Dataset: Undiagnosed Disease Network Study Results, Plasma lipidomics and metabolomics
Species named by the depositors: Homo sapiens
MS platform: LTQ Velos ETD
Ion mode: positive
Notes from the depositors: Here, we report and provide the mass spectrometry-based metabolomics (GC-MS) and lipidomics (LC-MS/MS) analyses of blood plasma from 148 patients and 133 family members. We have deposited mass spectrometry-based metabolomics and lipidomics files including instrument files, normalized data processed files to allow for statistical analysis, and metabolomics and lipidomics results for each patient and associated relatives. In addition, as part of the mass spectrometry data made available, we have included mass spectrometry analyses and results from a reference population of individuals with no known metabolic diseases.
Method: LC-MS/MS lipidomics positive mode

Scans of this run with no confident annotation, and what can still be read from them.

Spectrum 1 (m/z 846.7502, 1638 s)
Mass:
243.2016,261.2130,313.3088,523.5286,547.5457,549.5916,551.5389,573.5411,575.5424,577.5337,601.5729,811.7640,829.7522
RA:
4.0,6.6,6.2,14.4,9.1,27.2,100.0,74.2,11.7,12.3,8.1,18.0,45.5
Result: The ion is C53H100NO6+. A better scan would help confirm this.

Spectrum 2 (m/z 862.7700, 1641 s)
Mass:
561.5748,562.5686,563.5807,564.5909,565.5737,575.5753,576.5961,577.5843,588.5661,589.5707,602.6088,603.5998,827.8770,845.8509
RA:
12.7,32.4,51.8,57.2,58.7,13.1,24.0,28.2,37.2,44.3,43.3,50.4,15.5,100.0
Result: Ion formula probably C54H102NO6+. What was isolated is the M+2 isotope of that ion.

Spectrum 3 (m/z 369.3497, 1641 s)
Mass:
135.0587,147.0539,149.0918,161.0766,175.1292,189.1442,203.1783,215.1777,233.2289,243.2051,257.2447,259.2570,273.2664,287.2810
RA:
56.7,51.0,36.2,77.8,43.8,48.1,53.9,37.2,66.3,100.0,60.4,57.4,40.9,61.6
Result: The ion is C27H45+. A better scan would help confirm this. Some main peaks are unassigned, so the spectrum may be mixed.

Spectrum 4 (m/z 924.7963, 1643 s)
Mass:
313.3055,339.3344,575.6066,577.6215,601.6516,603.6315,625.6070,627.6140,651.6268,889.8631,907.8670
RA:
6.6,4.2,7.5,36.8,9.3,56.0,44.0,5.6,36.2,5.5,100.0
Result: Ion formula probably C59H106NO6+.

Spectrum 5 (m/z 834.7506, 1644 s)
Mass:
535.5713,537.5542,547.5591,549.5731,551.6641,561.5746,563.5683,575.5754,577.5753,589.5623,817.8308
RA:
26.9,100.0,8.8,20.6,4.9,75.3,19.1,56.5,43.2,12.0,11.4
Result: The ion is C52H100NO6+. A better scan would help confirm this.

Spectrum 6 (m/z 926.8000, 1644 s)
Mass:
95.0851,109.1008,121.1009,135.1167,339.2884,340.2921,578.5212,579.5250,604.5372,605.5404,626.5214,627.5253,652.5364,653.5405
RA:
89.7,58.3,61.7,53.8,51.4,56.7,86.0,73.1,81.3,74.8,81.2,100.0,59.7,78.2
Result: Ion formula probably C59H106NO6+. What was isolated is the M+2 isotope of that ion.

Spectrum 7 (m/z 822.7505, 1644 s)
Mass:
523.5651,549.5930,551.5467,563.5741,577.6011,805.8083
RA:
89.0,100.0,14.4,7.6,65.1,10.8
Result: The ion is C51H100NO6+. A better scan would help confirm this.

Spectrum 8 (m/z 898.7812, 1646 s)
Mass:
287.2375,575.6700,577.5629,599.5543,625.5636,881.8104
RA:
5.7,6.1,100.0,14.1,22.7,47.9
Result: The ion is C57H104NO6+. A better scan would help confirm this.
